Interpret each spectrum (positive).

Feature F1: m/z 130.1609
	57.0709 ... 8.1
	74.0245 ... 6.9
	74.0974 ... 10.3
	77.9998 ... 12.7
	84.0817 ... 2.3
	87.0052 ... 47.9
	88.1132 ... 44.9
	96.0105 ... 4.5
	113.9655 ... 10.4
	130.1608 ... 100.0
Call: The ion is C8H20N+. This scan alone may not settle the call. Elutes at 6.8 min.

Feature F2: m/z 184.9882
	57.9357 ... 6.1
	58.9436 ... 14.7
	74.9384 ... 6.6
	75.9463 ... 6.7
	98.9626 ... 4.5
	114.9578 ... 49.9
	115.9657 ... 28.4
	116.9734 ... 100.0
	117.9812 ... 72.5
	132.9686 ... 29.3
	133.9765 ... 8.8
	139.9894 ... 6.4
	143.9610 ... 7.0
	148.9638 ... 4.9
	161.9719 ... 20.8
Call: Reads as inorganic or metal-containing ion. Elutes at 6.8 min.

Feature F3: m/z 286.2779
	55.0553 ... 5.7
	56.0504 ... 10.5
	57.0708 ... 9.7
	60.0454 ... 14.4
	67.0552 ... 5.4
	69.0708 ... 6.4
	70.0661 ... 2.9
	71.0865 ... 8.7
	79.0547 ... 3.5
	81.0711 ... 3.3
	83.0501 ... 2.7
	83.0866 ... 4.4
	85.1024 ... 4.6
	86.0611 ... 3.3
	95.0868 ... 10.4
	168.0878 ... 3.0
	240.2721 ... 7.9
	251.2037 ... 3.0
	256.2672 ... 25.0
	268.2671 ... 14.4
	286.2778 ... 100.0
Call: The ion is C17H36NO2+. Likely class: Organooxygen compounds. Elutes at 6.8 min.
Annotated peaks: 55.0553 C4H7+ | 56.0504 C3H6N+ | 57.0708 C4H9+ | 60.0454 C2H6NO+ | 67.0552 C5H7+ | 69.0708 C5H9+ | 70.0661 C4H8N+ | 71.0865 C5H11+ | 79.0547 C6H7+ | 81.0711 C6H9+ | 83.0501 C5H7O+ | 83.0866 C6H11+ | 85.1024 C6H13+ | 86.0611 C4H8NO+ | 95.0868 C7H11+

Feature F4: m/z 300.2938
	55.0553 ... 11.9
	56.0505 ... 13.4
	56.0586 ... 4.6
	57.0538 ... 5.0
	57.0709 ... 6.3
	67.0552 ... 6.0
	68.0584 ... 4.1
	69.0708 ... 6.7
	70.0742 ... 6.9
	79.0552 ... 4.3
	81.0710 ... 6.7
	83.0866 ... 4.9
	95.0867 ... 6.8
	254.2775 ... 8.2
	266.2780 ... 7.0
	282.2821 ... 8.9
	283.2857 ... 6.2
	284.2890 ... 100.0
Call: The ion is C18H38NO2+. This scan alone may not settle the call. Much of the strong signal is not assigned to this ion. Elutes at 6.7 min.

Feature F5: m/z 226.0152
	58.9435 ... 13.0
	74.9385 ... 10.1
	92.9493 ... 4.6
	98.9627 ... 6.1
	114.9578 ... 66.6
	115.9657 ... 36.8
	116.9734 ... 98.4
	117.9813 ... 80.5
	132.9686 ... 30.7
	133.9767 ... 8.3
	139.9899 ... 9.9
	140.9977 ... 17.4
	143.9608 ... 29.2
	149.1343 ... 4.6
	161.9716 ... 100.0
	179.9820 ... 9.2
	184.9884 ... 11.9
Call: Reads as inorganic or metal-containing ion. Elutes at 6.8 min.

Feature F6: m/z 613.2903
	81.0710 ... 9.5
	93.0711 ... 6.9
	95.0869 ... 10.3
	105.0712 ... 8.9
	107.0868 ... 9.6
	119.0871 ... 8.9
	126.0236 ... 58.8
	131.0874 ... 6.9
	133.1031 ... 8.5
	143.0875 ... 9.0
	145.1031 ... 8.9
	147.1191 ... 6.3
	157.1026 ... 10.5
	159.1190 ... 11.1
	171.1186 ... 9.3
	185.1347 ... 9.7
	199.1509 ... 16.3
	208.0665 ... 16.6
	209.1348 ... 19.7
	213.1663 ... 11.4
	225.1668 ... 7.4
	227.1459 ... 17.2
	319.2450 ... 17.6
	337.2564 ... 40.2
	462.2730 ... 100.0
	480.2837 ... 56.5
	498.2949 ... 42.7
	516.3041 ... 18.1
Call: [M+NH4]+ of C26H45NO10S2; a weak lead is 3-Sulfocholyltaurine, CC(CCC(=O)NCCS(=O)(=O)O)C1CCC2C3C(O)CC4CC(OS(=O)(=O)O)CCC4(C)C3CC(O)C12C or something close to it. Elutes at 6.8 min.
Annotated peaks: 81.0710 C6H9+ | 93.0711 C7H9+ | 95.0869 C7H11+ | 105.0712 C8H9+ | 107.0868 C8H11+ | 126.0236 C2H8NO3S+ | 147.1191 C8H19S+ | 157.1026 C12H13+ | 159.1190 C9H19S+ | 199.1509 C12H23S+ | 225.1668 C14H25S+ | 498.2949 C23H48NO6S2+
Candidates for C26H45NO10S2 [M+NH4]+, with the chance of each: 3-Sulfocholyltaurine, CC(CCC(=O)NCCS(=O)(=O)O)C1CCC2C3C(O)CC4CC(OS(=O)(=O)O)CCC4(C)C3CC(O)C12C 0.26 | CC(CCC(=O)NCCS(=O)(=O)O)C1CCC2C3C(OS(=O)(=O)O)CC4CC(O)CCC4(C)C3CC(O)C12C 0.16 | not listed 0.58

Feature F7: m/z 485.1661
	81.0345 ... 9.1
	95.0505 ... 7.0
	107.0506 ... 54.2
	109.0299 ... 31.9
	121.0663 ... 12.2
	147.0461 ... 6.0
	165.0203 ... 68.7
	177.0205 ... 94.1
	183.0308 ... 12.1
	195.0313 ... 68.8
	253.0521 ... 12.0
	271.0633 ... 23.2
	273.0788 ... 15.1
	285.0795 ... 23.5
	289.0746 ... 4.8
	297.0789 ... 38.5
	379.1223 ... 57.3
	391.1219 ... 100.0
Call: Ion formula probably C29H25O7+. This scan alone may not settle the call. Elutes at 6.8 min.
Annotated peaks: 81.0345 C5H5O+ | 95.0505 C6H7O+ | 107.0506 C7H7O+ | 109.0299 C6H5O2+ | 121.0663 C8H9O+ | 147.0461 C9H7O2+ | 165.0203 C8H5O4+ | 177.0205 C9H5O4+ | 183.0308 C8H7O5+ | 195.0313 C9H7O5+ | 253.0521 C15H9O4+ | 271.0633 C15H11O5+ | 273.0788 C15H13O5+ | 285.0795 C16H13O5+ | 297.0789 C17H13O5+ | 379.1223 C22H19O6+ | 391.1219 C23H19O6+

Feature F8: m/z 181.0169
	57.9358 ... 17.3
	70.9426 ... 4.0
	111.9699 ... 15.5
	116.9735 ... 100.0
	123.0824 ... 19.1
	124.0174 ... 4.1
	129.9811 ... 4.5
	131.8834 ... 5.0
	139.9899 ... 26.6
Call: Reads as inorganic or metal-containing ion. Elutes at 6.8 min.

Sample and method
Sample origin: Mus musculus
MS platform: Q Exactive
Study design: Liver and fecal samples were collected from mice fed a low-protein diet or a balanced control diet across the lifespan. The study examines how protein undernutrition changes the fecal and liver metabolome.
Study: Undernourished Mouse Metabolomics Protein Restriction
